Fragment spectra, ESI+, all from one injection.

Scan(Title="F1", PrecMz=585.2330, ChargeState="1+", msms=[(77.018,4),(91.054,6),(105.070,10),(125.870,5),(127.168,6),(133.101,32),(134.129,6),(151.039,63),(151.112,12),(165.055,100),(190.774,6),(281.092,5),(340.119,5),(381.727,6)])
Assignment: By mass alone: 151.112 C10H15O+, 134.129 C5H16N3O+, 133.101 C10H13+, 105.070 C8H9+, 91.054 C7H7+. Retention time: 0.9 min.

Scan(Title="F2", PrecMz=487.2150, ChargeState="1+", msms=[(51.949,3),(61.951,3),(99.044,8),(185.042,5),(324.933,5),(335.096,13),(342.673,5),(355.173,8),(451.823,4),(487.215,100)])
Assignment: Ion formula probably C21H36NaO11+. Retention time: 1.0 min.
Peak formulas, by exact mass: m/z 99.044 C5H7O2+; m/z 185.042 C6H10NaO5+; m/z 335.096 C13H19O10+ loss of C8H17NaO; m/z 355.173 C16H28NaO7+ loss of C5H8O4; m/z 487.215 C21H36NaO11+ (precursor)
Candidates for C21H36O11 [M+Na]+, with the chance of each: C=CC1(C)CCC(C(C)(C)OC2OC(COC3OCC(O)(CO)C3O)C(O)C(O)C2O)O1 (0.09); Linalool 3,6-oxide primeveroside, C=CC1(C)CCC(C(C)(C)OC2OC(COC3OCC(O)C(O)C3O)C(O)C(O)C2O)O1 (0.04); CC1(C)C2CC(OC3OC(CO)C(OC4OCC(O)(CO)C4O)C(O)C3O)C1(C)CC2O (0.04); CC1(C)C2CC(OC3OC(COC4OCC(O)(CO)C4O)C(O)C(O)C3O)C1(C)CC2O (0.03); not listed (0.80)

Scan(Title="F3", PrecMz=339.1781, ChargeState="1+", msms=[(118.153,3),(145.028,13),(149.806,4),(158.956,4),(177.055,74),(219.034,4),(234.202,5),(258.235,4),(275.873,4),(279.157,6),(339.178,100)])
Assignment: Ion formula probably C16H28NaO6+. Retention time: 1.2 min.
Peak formulas, by exact mass: m/z 145.028 C9H5O2+ loss of C7H23NaO4; m/z 177.055 C10H9O3+ loss of C6H19NaO3; m/z 279.157 C14H24NaO4+ loss of C2H4O2; m/z 339.178 C16H28NaO6+ (precursor)

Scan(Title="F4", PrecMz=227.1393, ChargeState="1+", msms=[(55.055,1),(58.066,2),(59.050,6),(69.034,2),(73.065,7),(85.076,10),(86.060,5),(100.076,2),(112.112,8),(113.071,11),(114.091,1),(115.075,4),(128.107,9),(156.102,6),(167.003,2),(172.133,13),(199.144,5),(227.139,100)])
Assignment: Ion formula probably C11H19N2O3+. Retention time: 1.2 min.
Peak formulas, by exact mass: m/z 55.055 C4H7+ loss of C7H12N2O3; m/z 58.066 C3H8N+ loss of C8H11NO3; m/z 59.050 C3H7O+ loss of C8H12N2O2; m/z 69.034 C4H5O+ loss of C7H14N2O2; m/z 73.065 C4H9O+ loss of C7H10N2O2; m/z 85.076 C4H9N2+ loss of C7H10O3; m/z 86.060 C4H8NO+ loss of C7H11NO2; m/z 100.076 C5H10NO+ loss of C6H9NO2; m/z 112.112 C7H14N+ loss of C4H5NO3; m/z 113.071 C5H9N2O+ loss of C6H10O2; m/z 114.091 C6H12NO+ loss of C5H7NO2; m/z 115.075 C6H11O2+ loss of C5H8N2O; m/z 128.107 C7H14NO+ loss of C4H5NO2; m/z 156.102 C8H14NO2+ loss of C3H5NO; m/z 172.133 C9H18NO2+ loss of C2HNO; m/z 199.144 C10H19N2O2+ loss of CO; m/z 227.139 C11H19N2O3+ (precursor)

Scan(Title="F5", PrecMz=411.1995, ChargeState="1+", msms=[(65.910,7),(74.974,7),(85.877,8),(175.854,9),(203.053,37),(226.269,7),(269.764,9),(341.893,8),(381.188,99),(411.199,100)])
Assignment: Formula candidates: C19H32NaO8+, score 0.13. Mass differences fit CH2O to 381.188. Retention time: 1.3 min.

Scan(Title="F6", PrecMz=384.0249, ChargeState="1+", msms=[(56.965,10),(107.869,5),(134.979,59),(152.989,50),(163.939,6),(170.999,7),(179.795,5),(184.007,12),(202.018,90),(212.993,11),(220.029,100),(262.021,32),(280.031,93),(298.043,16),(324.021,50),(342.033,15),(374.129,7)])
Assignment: No confident match or formula. Retention time: 1.4 min.

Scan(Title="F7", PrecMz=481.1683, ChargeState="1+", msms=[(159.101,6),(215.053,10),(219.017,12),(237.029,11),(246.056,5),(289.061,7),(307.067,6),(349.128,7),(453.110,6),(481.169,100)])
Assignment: Ion formula probably C21H30NaO11+. This ion alone may not settle the call. Retention time: 1.4 min.

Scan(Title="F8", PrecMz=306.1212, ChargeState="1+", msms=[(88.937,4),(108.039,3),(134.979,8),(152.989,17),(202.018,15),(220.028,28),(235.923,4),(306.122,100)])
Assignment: The ion is C16H17N3NaO2+. This ion alone may not settle the call. Retention time: 1.5 min.

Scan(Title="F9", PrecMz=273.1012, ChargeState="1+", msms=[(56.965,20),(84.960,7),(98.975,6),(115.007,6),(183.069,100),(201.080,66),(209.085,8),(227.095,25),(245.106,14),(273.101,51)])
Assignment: Mass differences fit CO to 245.106, CH2O2 to 227.095. Retention time: 1.8 min.

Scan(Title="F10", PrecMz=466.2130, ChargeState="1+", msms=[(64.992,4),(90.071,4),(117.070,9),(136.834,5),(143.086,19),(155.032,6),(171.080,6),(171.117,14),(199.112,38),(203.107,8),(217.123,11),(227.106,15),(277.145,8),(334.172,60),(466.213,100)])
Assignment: Mass differences fit C5H8O4 to 334.172. By mass alone: 171.117 C13H15+, 143.086 C11H11+, 117.070 C9H9+. Retention time: 1.8 min.

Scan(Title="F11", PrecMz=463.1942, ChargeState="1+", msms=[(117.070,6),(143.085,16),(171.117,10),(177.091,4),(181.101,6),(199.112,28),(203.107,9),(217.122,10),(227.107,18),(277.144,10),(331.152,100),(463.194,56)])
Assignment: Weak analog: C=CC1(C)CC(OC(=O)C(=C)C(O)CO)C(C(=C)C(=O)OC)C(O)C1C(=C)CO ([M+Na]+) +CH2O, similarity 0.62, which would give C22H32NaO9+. Formula candidates: C22H32NaO9+, score 0.30. Mass differences fit C5H8O4 to 331.152. By mass alone: 171.117 C13H15+, 143.085 C11H11+, 117.070 C9H9+. Retention time: 2.3 min.

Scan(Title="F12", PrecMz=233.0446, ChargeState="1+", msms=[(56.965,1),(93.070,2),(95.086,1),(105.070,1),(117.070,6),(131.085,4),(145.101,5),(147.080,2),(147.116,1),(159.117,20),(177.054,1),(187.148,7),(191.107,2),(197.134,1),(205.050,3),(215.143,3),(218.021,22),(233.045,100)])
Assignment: Ion formula probably C12H9O5+. Retention time: 2.8 min.

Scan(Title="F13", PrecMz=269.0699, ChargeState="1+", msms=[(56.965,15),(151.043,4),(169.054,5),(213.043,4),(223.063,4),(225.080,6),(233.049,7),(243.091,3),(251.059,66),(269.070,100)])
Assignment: Mass differences fit H2O to 251.059, 2 H2O to 233.049. Retention time: 2.9 min.

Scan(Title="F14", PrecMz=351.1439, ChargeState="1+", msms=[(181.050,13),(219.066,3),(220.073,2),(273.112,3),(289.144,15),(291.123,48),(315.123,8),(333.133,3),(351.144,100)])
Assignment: [M+H]+ of C18H22O7; a weak lead is Penithochromone P, COc1cc(OC)c2c(=O)cc(CCCCC(O)CC(=O)O)oc2c1 or something close to it. Class: Benzopyrans. Retention time: 2.9 min.
Peak formulas, by exact mass: m/z 181.050 C9H9O4+ loss of C9H14O3; m/z 219.066 C12H11O4+ loss of C6H12O3; m/z 273.112 C16H17O4+ loss of C2H6O3; m/z 289.144 C17H21O4+ loss of CH2O3; m/z 291.123 C16H19O5+ loss of C2H4O2; m/z 315.123 C18H19O5+ loss of 2 H2O; m/z 333.133 C18H21O6+ loss of H2O; m/z 351.144 C18H23O7+ (precursor)
Candidates for C18H22O7 [M+H]+, with the chance of each: Penithochromone P, COc1cc(OC)c2c(=O)cc(CCCCC(O)CC(=O)O)oc2c1 (0.40); 7-(5,7-Dimethoxy-4-oxochromen-2-yl)-6-hydroxyheptanoic acid, COc1cc(OC)c2c(=O)cc(CC(O)CCCCC(=O)O)oc2c1 (0.19); not listed (0.41)

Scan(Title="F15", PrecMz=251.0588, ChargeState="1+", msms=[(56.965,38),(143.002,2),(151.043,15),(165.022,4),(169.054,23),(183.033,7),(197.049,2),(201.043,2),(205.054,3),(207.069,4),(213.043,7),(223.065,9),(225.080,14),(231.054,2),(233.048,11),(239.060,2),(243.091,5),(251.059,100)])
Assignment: Mass differences fit H2O to 233.048, CO to 223.065, CO2 to 207.069. Retention time: 2.9 min.

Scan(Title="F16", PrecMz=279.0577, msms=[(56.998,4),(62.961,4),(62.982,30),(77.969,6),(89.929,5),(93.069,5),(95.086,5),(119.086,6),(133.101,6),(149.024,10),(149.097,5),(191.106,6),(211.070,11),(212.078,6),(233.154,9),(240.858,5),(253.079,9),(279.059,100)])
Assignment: No annotation. Retention time: 3.0 min.

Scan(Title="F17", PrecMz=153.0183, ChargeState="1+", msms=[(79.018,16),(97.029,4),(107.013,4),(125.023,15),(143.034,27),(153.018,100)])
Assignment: The ion is C7H5O4+. Class: Benzene and substituted derivatives. Retention time: 3.2 min.
Peak formulas, by exact mass: m/z 79.018 C5H3O+ loss of C2H2O3; m/z 97.029 C5H5O2+ loss of C2O2; m/z 125.023 C6H5O3+ loss of CO; m/z 153.018 C7H5O4+ (precursor)

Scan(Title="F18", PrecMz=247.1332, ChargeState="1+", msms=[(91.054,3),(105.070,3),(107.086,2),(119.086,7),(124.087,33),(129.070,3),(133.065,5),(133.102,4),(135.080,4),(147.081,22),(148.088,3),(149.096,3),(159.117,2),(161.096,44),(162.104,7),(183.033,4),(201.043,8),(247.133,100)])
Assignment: C15H19O3+; most likely C15H18O3 as [M+H]+. No structure assigned. Retention time: 3.7 min.
Peak formulas, by exact mass: m/z 91.054 C7H7+ loss of C8H12O3; m/z 105.070 C8H9+ loss of C7H10O3; m/z 107.086 C8H11+ loss of C7H8O3; m/z 119.086 C9H11+ loss of C6H8O3; m/z 129.070 C10H9+ loss of C5H10O3; m/z 133.065 C9H9O+ loss of C6H10O2; m/z 133.102 C10H13+ loss of C5H6O3; m/z 135.080 C9H11O+ loss of C6H8O2; m/z 147.081 C10H11O+ loss of C5H8O2; m/z 149.096 C10H13O+ loss of C5H6O2; m/z 159.117 C12H15+ loss of C3H4O3; m/z 161.096 C11H13O+ loss of C4H6O2; m/z 162.104 C11H14O+•; m/z 247.133 C15H19O3+ (precursor)
Candidates for C15H18O3 [M+H]+, with the chance of each: Leucodin, CC1=CC(=O)C2=C(C)CCC3C(C)C(=O)OC3C12 (0.08); C=C1C(=O)OC2CC(C)C3CC(=O)C(C)=C3CC12 (0.04); not listed (0.88)

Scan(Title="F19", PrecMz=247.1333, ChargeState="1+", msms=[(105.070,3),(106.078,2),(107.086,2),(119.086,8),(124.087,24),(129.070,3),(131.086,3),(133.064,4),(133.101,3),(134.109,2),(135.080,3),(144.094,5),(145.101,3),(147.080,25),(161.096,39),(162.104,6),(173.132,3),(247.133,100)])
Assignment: C15H19O3+; most likely C15H18O3 as [M+H]+. No structure assigned. Retention time: 4.2 min.
Peak formulas, by exact mass: m/z 105.070 C8H9+ loss of C7H10O3; m/z 107.086 C8H11+ loss of C7H8O3; m/z 119.086 C9H11+ loss of C6H8O3; m/z 129.070 C10H9+ loss of C5H10O3; m/z 131.086 C10H11+ loss of C5H8O3; m/z 133.064 C9H9O+ loss of C6H10O2; m/z 133.101 C10H13+ loss of C5H6O3; m/z 135.080 C9H11O+ loss of C6H8O2; m/z 144.094 C11H12+•; m/z 145.101 C11H13+ loss of C4H6O3; m/z 147.080 C10H11O+ loss of C5H8O2; m/z 161.096 C11H13O+ loss of C4H6O2; m/z 162.104 C11H14O+•; m/z 173.132 C13H17+ loss of C2H2O3; m/z 247.133 C15H19O3+ (precursor)
Candidates for C15H18O3 [M+H]+, with the chance of each: Leucodin, CC1=CC(=O)C2=C(C)CCC3C(C)C(=O)OC3C12 (0.08); C=C1C(=O)OC2CC(C)C3CC(=O)C(C)=C3CC12 (0.04); not listed (0.88)

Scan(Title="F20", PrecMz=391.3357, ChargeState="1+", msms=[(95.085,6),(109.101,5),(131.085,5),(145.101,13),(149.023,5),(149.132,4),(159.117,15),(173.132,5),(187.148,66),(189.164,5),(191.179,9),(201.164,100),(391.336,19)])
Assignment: Ion formula probably C29H43+. Retention time: 4.3 min.
Peak formulas, by exact mass: m/z 95.085 C7H11+; m/z 109.101 C8H13+; m/z 131.085 C10H11+; m/z 145.101 C11H13+; m/z 149.132 C11H17+; m/z 159.117 C12H15+; m/z 173.132 C13H17+; m/z 187.148 C14H19+; m/z 189.164 C14H21+; m/z 191.179 C14H23+; m/z 201.164 C15H21+ loss of C14H22; m/z 391.336 C29H43+ (precursor)

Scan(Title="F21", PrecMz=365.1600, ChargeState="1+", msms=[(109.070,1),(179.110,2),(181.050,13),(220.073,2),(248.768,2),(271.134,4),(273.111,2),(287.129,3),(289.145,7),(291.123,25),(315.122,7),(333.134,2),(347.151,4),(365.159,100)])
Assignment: Tentatively Penithochromone Q, COC(=O)CC(O)CCCCc1cc(=O)c2c(OC)cc(OC)cc2o1 (C19H24O7, [M+H]+). Retention time: 4.5 min.
Peak formulas, by exact mass: m/z 181.050 C9H9O4+ loss of C10H16O3; m/z 271.134 C17H19O3+ loss of C2H6O4; m/z 273.111 C16H17O4+ loss of C3H8O3; m/z 287.129 C17H19O4+ loss of C2H6O3; m/z 291.123 C16H19O5+ loss of C3H6O2; m/z 333.134 C18H21O6+ loss of CH4O; m/z 365.159 C19H25O7+ (precursor)
Candidates for C19H24O7 [M+H]+, with the chance of each: Penithochromone Q, COC(=O)CC(O)CCCCc1cc(=O)c2c(OC)cc(OC)cc2o1 (0.70); not listed (0.30)

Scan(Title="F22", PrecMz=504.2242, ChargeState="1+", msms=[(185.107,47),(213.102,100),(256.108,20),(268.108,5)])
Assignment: Ion formula probably C27H30N5O5+. Retention time: 4.9 min.
Peak formulas, by exact mass: m/z 185.107 C12H13N2+; m/z 213.102 C13H13N2O+; m/z 256.108 C14H14N3O2+; m/z 268.108 C15H14N3O2+

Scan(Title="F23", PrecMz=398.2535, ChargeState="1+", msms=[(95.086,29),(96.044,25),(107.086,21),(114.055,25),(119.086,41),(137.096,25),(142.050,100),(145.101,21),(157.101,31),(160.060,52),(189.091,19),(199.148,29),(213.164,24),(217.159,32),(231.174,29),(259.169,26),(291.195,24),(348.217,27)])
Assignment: Ion formula probably C21H36NO6+. Retention time: 5.0 min.
Peak formulas, by exact mass: m/z 95.086 C7H11+; m/z 96.044 C5H6NO+; m/z 107.086 C8H11+; m/z 114.055 C5H8NO2+; m/z 119.086 C9H11+; m/z 137.096 C9H13O+; m/z 142.050 C6H8NO3+; m/z 145.101 C11H13+; m/z 157.101 C12H13+; m/z 160.060 C6H10NO4+; m/z 189.091 C12H13O2+; m/z 199.148 C15H19+ loss of C6H17NO6; m/z 213.164 C16H21+ loss of C5H15NO6; m/z 217.159 C15H21O+ loss of C6H15NO5; m/z 231.174 C16H23O+ loss of C5H13NO5; m/z 291.195 C18H27O3+ loss of C3H9NO3; m/z 348.217 C20H30NO4+ loss of CH6O2

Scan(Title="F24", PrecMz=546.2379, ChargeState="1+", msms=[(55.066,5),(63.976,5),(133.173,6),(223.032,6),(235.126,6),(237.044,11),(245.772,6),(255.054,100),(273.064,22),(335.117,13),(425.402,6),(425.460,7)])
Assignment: Formula candidates: C25H42NO8P2+, score 0.40. Retention time: 5.0 min.

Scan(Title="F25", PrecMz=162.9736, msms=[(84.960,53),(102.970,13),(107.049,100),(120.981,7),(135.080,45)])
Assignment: Not annotated. Retention time: 5.0 min.

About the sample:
Acquired on: Q Exactive
Preparation in this study: Natural product library plates analysed by LC-MS/MS, Q Exactive, positive ionisation mode.
Material: natural product library plate
Method: Q Exactive, positive mode
Study: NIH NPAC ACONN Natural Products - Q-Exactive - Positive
Keywords: Natural Products
MassIVE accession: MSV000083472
